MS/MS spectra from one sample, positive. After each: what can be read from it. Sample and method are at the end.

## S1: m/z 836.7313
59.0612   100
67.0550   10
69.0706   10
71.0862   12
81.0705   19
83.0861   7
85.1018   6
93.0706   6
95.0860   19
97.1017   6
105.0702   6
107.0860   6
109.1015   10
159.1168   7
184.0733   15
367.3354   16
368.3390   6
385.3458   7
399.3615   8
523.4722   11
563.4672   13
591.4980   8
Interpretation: Tentative composition C51H98NO7+. Eluted at 722 s.
Peak formulas, by exact mass: m/z 67.0550 C5H7+; m/z 69.0706 C5H9+; m/z 71.0862 C5H11+; m/z 81.0705 C6H9+; m/z 83.0861 C6H11+; m/z 85.1018 C6H13+; m/z 93.0706 C7H9+; m/z 95.0860 C7H11+; m/z 97.1017 C7H13+; m/z 105.0702 C8H9+; m/z 107.0860 C8H11+; m/z 109.1015 C8H13+; m/z 159.1168 C12H15+; m/z 367.3354 C27H43+; m/z 385.3458 C27H45O+; m/z 399.3615 C28H47O+; m/z 523.4722 C33H63O4+; m/z 563.4672 C35H63O5+; m/z 591.4980 C37H67O5+

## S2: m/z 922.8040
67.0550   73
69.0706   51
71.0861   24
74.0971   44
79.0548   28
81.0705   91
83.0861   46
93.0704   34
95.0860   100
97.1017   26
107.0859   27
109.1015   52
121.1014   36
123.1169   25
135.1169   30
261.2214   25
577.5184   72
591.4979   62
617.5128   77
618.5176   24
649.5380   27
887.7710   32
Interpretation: Tentative composition C56H108NO8+. Eluted at 723 s.
Peak formulas, by exact mass: m/z 67.0550 C5H7+; m/z 69.0706 C5H9+; m/z 71.0861 C5H11+; m/z 79.0548 C6H7+; m/z 81.0705 C6H9+; m/z 83.0861 C6H11+; m/z 93.0704 C7H9+; m/z 95.0860 C7H11+; m/z 97.1017 C7H13+; m/z 107.0859 C8H11+; m/z 109.1015 C8H13+; m/z 121.1014 C9H13+; m/z 123.1169 C9H15+; m/z 135.1169 C10H15+; m/z 261.2214 C18H29O+; m/z 577.5184 C37H69O4+; m/z 591.4979 C37H67O5+; m/z 649.5380 C40H73O6+; m/z 887.7710 C56H103O7+

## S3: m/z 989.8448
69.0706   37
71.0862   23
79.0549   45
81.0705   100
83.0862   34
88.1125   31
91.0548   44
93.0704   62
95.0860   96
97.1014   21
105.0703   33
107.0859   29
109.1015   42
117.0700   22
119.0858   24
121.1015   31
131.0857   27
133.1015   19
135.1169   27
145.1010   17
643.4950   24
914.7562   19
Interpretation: Tentative composition C60H113N2O8+. Another ion of the same compound would help confirm this. Eluted at 725 s.
Peak formulas, by exact mass: m/z 69.0706 C5H9+; m/z 71.0862 C5H11+; m/z 79.0549 C6H7+; m/z 81.0705 C6H9+; m/z 83.0862 C6H11+; m/z 88.1125 C5H14N+; m/z 91.0548 C7H7+; m/z 93.0704 C7H9+; m/z 95.0860 C7H11+; m/z 97.1014 C7H13+; m/z 105.0703 C8H9+; m/z 107.0859 C8H11+; m/z 109.1015 C8H13+; m/z 117.0700 C9H9+; m/z 119.0858 C9H11+; m/z 121.1015 C9H13+; m/z 131.0857 C10H11+; m/z 133.1015 C10H13+; m/z 135.1169 C10H15+; m/z 145.1010 C11H13+; m/z 643.4950 C35H67N2O8+; m/z 914.7562 C57H102O8+•

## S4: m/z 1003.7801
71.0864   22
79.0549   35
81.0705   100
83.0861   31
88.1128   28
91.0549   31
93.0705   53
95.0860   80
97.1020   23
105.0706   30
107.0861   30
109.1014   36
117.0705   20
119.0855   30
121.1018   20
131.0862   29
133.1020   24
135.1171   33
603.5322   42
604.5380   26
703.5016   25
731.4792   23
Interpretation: By mass alone: 135.1171 C10H15+, 133.1020 C10H13+, 131.0862 C10H11+, 121.1018 C9H13+, 119.0855 C9H11+, 117.0705 C9H9+, 109.1014 C8H13+, 107.0861 C8H11+, 105.0706 C8H9+, 97.1020 C7H13+, 95.0860 C7H11+, 93.0705 C7H9+, 91.0549 C7H7+, 88.1128 C5H14N+, 83.0861 C6H11+, 81.0705 C6H9+, 79.0549 C6H7+, 71.0864 C5H11+. Often a marker: 91.0549 (benzyl or tropylium); isomers are possible. Formula: undetermined. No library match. Eluted at 725 s.

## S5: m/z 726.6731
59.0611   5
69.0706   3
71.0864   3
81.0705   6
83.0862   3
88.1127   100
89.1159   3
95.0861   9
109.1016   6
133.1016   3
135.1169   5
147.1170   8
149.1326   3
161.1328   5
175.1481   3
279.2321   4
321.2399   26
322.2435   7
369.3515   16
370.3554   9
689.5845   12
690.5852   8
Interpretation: By mass alone: 161.1328 C12H17+, 147.1170 C11H15+, 109.1016 C8H13+, 95.0861 C7H11+, 88.1127 C5H14N+, 81.0705 C6H9+. Formula: undetermined. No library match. Eluted at 728 s.

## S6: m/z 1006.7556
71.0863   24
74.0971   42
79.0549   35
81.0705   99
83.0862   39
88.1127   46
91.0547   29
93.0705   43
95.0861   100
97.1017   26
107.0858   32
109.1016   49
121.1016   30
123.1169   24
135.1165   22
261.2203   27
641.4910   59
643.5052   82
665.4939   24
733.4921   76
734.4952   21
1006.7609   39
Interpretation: By mass alone: 135.1165 C10H15+, 123.1169 C9H15+, 121.1016 C9H13+, 109.1016 C8H13+, 107.0858 C8H11+, 97.1017 C7H13+, 95.0861 C7H11+, 93.0705 C7H9+, 91.0547 C7H7+, 88.1127 C5H14N+, 83.0862 C6H11+, 81.0705 C6H9+, 79.0549 C6H7+, 74.0971 C4H12N+, 71.0863 C5H11+. Often a marker: 91.0547 (benzyl or tropylium); isomers are possible. Formula: undetermined. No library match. Eluted at 730 s.

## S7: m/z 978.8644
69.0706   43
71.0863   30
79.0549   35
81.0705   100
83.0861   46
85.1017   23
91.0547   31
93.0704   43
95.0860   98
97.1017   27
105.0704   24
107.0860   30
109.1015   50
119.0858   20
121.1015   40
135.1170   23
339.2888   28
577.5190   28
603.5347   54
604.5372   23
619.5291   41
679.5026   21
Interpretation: By mass alone: 135.1170 C10H15+, 121.1015 C9H13+, 119.0858 C9H11+, 109.1015 C8H13+, 107.0860 C8H11+, 105.0704 C8H9+, 97.1017 C7H13+, 95.0860 C7H11+, 93.0704 C7H9+, 91.0547 C7H7+, 85.1017 C6H13+, 83.0861 C6H11+, 81.0705 C6H9+, 79.0549 C6H7+, 71.0863 C5H11+, 69.0706 C5H9+. Often a marker: 91.0547 (benzyl or tropylium); isomers are possible. Formula: undetermined. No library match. Eluted at 730 s.

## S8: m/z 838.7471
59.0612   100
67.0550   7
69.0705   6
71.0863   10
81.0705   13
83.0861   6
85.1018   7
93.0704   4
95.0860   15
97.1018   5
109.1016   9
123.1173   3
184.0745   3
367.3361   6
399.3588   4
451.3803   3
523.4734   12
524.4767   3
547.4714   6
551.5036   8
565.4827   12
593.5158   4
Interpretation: Likely formula C51H96O7 ([M+NH4]+, ion C51H100NO7+). Much of the strong signal is not assigned to this ion. Eluted at 731 s.

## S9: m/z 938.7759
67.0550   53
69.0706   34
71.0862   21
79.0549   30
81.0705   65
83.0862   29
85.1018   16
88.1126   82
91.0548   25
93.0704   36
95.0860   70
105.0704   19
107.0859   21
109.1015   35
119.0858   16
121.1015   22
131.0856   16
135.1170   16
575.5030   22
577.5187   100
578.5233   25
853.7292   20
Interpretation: Tentative composition C57H105NNaO7+. Another ion of the same compound would help confirm this. Eluted at 733 s.
Peak formulas, by exact mass: m/z 67.0550 C5H7+; m/z 69.0706 C5H9+; m/z 71.0862 C5H11+; m/z 79.0549 C6H7+; m/z 81.0705 C6H9+; m/z 83.0862 C6H11+; m/z 85.1018 C6H13+; m/z 88.1126 C5H14N+; m/z 91.0548 C7H7+; m/z 93.0704 C7H9+; m/z 95.0860 C7H11+; m/z 105.0704 C8H9+; m/z 107.0859 C8H11+; m/z 109.1015 C8H13+; m/z 119.0858 C9H11+; m/z 121.1015 C9H13+; m/z 131.0856 C10H11+; m/z 135.1170 C10H15+

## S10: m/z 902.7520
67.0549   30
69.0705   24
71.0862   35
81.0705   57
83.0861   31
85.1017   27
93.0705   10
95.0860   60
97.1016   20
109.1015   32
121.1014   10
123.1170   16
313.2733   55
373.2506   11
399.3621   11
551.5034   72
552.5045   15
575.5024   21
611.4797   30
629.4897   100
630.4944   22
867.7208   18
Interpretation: Tentative composition C59H100NO5+. Another ion of the same compound would help confirm this. Eluted at 734 s.
Peak formulas, by exact mass: m/z 67.0549 C5H7+; m/z 69.0705 C5H9+; m/z 71.0862 C5H11+; m/z 81.0705 C6H9+; m/z 83.0861 C6H11+; m/z 85.1017 C6H13+; m/z 93.0705 C7H9+; m/z 95.0860 C7H11+; m/z 97.1016 C7H13+; m/z 109.1015 C8H13+; m/z 121.1014 C9H13+; m/z 123.1170 C9H15+; m/z 313.2733 C19H37O3+; m/z 399.3621 C28H47O+; m/z 551.5034 C35H67O4+; m/z 575.5024 C37H67O4+; m/z 867.7208 C59H95O4+

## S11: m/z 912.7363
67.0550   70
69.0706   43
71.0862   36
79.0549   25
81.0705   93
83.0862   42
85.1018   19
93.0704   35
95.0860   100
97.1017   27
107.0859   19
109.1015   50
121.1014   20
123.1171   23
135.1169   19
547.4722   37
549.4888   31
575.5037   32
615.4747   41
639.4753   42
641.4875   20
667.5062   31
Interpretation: By mass alone: 135.1169 C10H15+, 123.1171 C9H15+, 121.1014 C9H13+, 109.1015 C8H13+, 107.0859 C8H11+, 97.1017 C7H13+, 95.0860 C7H11+, 93.0704 C7H9+, 85.1018 C6H13+, 83.0862 C6H11+, 81.0705 C6H9+, 79.0549 C6H7+, 71.0862 C5H11+, 69.0706 C5H9+, 67.0550 C5H7+. Formula: undetermined. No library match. Eluted at 734 s.

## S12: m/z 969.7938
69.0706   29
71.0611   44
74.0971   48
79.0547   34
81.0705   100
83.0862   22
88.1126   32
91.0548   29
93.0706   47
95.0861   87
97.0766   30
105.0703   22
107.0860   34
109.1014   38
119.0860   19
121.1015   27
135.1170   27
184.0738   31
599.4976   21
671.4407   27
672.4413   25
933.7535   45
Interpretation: By mass alone: 135.1170 C10H15+, 121.1015 C9H13+, 119.0860 C9H11+, 109.1014 C8H13+, 107.0860 C8H11+, 105.0703 C8H9+, 97.0766 C5H9N2+, 95.0861 C7H11+, 93.0706 C7H9+, 91.0548 C7H7+, 88.1126 C5H14N+, 83.0862 C6H11+, 81.0705 C6H9+, 79.0547 C6H7+, 74.0971 C4H12N+, 71.0611 C3H7N2+, 69.0706 C5H9+. Often a marker: 91.0548 (benzyl or tropylium); isomers are possible. Formula: undetermined. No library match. Eluted at 735 s.

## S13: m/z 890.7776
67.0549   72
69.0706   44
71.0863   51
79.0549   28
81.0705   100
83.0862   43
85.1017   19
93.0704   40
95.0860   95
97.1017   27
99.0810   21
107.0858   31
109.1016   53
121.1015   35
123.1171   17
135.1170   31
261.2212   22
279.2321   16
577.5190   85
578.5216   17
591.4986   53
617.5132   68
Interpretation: Likely formula C55H100O7 ([M+NH4]+, ion C55H104NO7+). A better scan would help confirm this. Eluted at 735 s.
Peak formulas, by exact mass: m/z 67.0549 C5H7+; m/z 69.0706 C5H9+; m/z 71.0863 C5H11+; m/z 79.0549 C6H7+; m/z 81.0705 C6H9+; m/z 83.0862 C6H11+; m/z 85.1017 C6H13+; m/z 93.0704 C7H9+; m/z 95.0860 C7H11+; m/z 97.1017 C7H13+; m/z 99.0810 C6H11O+; m/z 107.0858 C8H11+; m/z 109.1016 C8H13+; m/z 121.1015 C9H13+; m/z 123.1171 C9H15+; m/z 135.1170 C10H15+; m/z 261.2212 C18H29O+; m/z 279.2321 C18H31O2+; m/z 577.5190 C37H69O4+; m/z 591.4986 C37H67O5+; m/z 617.5132 C39H69O5+

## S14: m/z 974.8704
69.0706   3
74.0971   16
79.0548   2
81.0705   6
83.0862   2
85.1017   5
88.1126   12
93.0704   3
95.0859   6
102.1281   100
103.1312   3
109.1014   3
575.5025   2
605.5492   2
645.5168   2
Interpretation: By mass alone: 102.1281 C6H16N+, 95.0859 C7H11+, 88.1126 C5H14N+, 85.1017 C6H13+, 81.0705 C6H9+, 74.0971 C4H12N+. Formula: undetermined. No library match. Eluted at 738 s.

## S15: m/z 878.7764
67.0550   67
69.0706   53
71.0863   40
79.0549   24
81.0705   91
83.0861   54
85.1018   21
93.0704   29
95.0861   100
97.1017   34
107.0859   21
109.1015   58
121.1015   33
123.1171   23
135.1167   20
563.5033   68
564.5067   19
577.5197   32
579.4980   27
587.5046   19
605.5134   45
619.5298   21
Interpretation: By mass alone: 135.1167 C10H15+, 123.1171 C9H15+, 121.1015 C9H13+, 109.1015 C8H13+, 107.0859 C8H11+, 97.1017 C7H13+, 95.0861 C7H11+, 93.0704 C7H9+, 85.1018 C6H13+, 83.0861 C6H11+, 81.0705 C6H9+, 79.0549 C6H7+, 71.0863 C5H11+, 69.0706 C5H9+, 67.0550 C5H7+. Formula: undetermined. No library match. Eluted at 739 s.

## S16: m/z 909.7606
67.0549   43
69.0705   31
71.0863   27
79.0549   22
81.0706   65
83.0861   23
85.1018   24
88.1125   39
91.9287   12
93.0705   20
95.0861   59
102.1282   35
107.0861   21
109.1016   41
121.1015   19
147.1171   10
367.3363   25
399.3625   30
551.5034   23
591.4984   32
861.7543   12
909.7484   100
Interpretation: Tentative composition C57H101N2O6+. Another ion of the same compound would help confirm this. Eluted at 739 s.
Peak formulas, by exact mass: m/z 67.0549 C5H7+; m/z 69.0705 C5H9+; m/z 71.0863 C5H11+; m/z 79.0549 C6H7+; m/z 81.0706 C6H9+; m/z 83.0861 C6H11+; m/z 85.1018 C6H13+; m/z 88.1125 C5H14N+; m/z 93.0705 C7H9+; m/z 95.0861 C7H11+; m/z 102.1282 C6H16N+; m/z 107.0861 C8H11+; m/z 109.1016 C8H13+; m/z 121.1015 C9H13+; m/z 147.1171 C11H15+; m/z 367.3363 C27H43+; m/z 399.3625 C28H47O+; m/z 551.5034 C35H67O4+; m/z 591.4984 C37H67O5+

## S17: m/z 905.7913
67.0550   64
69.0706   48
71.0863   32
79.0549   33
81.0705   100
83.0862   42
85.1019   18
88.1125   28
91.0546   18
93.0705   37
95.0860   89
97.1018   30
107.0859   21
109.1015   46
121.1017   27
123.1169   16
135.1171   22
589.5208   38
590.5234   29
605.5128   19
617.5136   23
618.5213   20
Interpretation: Tentative composition C55H105N2O7+. Another ion of the same compound would help confirm this. Eluted at 740 s.
Peak formulas, by exact mass: m/z 67.0550 C5H7+; m/z 69.0706 C5H9+; m/z 71.0863 C5H11+; m/z 79.0549 C6H7+; m/z 81.0705 C6H9+; m/z 83.0862 C6H11+; m/z 85.1019 C6H13+; m/z 88.1125 C5H14N+; m/z 91.0546 C7H7+; m/z 93.0705 C7H9+; m/z 95.0860 C7H11+; m/z 97.1018 C7H13+; m/z 107.0859 C8H11+; m/z 109.1015 C8H13+; m/z 121.1017 C9H13+; m/z 123.1169 C9H15+; m/z 135.1171 C10H15+; m/z 589.5208 C38H69O4+

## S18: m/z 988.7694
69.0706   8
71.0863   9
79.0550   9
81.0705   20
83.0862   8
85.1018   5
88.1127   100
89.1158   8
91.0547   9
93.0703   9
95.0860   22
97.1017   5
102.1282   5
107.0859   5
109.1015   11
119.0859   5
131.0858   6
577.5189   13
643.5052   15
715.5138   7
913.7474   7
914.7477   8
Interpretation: By mass alone: 131.0858 C10H11+, 119.0859 C9H11+, 109.1015 C8H13+, 107.0859 C8H11+, 102.1282 C6H16N+, 97.1017 C7H13+, 95.0860 C7H11+, 93.0703 C7H9+, 91.0547 C7H7+, 88.1127 C5H14N+, 85.1018 C6H13+, 83.0862 C6H11+, 81.0705 C6H9+, 79.0550 C6H7+, 71.0863 C5H11+, 69.0706 C5H9+. Formula: undetermined. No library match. Eluted at 742 s.

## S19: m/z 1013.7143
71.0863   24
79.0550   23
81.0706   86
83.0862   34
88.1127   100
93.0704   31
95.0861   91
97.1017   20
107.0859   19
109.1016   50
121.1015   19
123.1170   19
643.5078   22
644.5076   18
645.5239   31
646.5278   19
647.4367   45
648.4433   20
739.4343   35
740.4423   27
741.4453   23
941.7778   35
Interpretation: By mass alone: 123.1170 C9H15+, 121.1015 C9H13+, 109.1016 C8H13+, 107.0859 C8H11+, 97.1017 C7H13+, 95.0861 C7H11+, 93.0704 C7H9+, 88.1127 C5H14N+, 83.0862 C6H11+, 81.0706 C6H9+, 79.0550 C6H7+, 71.0863 C5H11+. Formula: undetermined. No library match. Eluted at 743 s.

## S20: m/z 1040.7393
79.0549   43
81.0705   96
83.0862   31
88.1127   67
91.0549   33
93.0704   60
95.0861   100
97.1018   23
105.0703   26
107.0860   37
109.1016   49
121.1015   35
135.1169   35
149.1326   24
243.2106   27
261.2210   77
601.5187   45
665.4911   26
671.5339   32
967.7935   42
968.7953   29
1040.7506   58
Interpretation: By mass alone: 149.1326 C11H17+, 135.1169 C10H15+, 121.1015 C9H13+, 109.1016 C8H13+, 107.0860 C8H11+, 105.0703 C8H9+, 97.1018 C7H13+, 95.0861 C7H11+, 93.0704 C7H9+, 91.0549 C7H7+, 88.1127 C5H14N+, 83.0862 C6H11+, 81.0705 C6H9+, 79.0549 C6H7+. Often a marker: 91.0549 (benzyl or tropylium); isomers are possible. Formula: undetermined. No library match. Eluted at 743 s.

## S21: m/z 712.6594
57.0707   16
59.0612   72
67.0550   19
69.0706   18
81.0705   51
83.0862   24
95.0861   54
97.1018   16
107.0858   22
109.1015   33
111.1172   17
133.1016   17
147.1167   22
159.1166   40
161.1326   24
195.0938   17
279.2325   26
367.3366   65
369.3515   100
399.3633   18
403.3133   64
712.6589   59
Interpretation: Tentatively the lipid CE 20:1;O (C47H82O3, [M+NH4]+). Eluted at 744 s.
Peak formulas, by exact mass: m/z 57.0707 C4H9+; m/z 67.0550 C5H7+; m/z 69.0706 C5H9+; m/z 81.0705 C6H9+; m/z 83.0862 C6H11+; m/z 95.0861 C7H11+; m/z 97.1018 C7H13+; m/z 107.0858 C8H11+; m/z 109.1015 C8H13+; m/z 111.1172 C8H15+; m/z 133.1016 C10H13+; m/z 147.1167 C11H15+; m/z 159.1166 C12H15+; m/z 161.1326 C12H17+; m/z 279.2325 C18H31O2+; m/z 367.3366 C27H43+; m/z 369.3515 C27H45+; m/z 399.3633 C28H47O+; m/z 712.6589 precursor

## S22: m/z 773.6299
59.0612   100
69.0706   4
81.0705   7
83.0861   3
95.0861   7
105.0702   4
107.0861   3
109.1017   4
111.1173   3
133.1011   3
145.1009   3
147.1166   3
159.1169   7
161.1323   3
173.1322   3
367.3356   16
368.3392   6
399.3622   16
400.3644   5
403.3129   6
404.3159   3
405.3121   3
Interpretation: By mass alone: 159.1169 C12H15+, 95.0861 C7H11+, 81.0705 C6H9+, 59.0612 C2H7N2+. Formula: undetermined. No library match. Eluted at 746 s.

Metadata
Species: Homo sapiens
Study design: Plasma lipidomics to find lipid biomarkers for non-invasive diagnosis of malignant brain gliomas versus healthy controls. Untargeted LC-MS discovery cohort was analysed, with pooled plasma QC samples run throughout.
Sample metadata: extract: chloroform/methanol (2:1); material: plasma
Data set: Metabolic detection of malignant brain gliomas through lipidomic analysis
